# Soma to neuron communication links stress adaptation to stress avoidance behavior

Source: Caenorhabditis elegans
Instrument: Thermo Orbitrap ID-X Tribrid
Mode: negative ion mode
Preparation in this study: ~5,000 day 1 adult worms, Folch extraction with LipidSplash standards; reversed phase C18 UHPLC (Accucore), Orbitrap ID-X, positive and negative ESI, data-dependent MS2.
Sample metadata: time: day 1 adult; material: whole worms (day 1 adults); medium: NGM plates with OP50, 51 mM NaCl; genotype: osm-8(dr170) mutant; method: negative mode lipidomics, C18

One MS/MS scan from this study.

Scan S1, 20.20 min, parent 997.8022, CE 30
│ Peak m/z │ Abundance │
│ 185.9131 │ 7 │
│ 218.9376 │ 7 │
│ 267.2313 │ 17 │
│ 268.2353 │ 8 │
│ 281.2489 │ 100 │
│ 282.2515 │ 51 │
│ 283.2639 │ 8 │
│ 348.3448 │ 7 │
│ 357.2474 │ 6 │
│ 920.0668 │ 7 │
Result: Likely formula C58H112NO9P ([M-H]-, ion C58H111NO9P-). The selected precursor is its M+1 isotope peak. The spectrum may be mixed.
